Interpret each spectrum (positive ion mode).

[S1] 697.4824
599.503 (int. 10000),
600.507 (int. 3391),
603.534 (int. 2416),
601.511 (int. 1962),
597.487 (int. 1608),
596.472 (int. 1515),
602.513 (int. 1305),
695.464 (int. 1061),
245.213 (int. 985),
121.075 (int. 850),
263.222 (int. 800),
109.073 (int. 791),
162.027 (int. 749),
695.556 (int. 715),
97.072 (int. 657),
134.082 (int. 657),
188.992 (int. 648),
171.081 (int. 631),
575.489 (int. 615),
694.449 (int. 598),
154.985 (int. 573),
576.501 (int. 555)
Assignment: Likely formula C39H69O8P ([M+H]+, ion C39H70O8P+). RT 6.0 min.

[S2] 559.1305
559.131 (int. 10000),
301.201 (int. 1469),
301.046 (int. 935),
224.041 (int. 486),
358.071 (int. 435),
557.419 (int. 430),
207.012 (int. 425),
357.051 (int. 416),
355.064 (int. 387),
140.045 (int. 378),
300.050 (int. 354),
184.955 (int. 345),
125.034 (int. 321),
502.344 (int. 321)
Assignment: Fragments with one fitting formula: 140.045 C5H6N3O2+, 125.034 C5H5N2O2+. RT 6.2 min.

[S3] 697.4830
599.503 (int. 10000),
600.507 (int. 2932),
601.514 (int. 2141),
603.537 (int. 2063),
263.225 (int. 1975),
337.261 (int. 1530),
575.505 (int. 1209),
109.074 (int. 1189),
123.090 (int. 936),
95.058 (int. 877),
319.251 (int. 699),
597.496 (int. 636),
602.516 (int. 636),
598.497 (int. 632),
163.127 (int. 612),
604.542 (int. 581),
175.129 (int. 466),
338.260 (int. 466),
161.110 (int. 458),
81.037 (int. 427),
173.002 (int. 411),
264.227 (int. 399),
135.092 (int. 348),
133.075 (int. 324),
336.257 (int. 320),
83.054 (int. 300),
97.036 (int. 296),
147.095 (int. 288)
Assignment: Likely formula C39H69O8P ([M+H]+, ion C39H70O8P+). RT 6.4 min.

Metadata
Instrument: impact HD
Run type: blank
Title: Mount Pisgah Mushrooms 2019 Samples
Keywords: Mushrooms, Mount Pisgah
MassIVE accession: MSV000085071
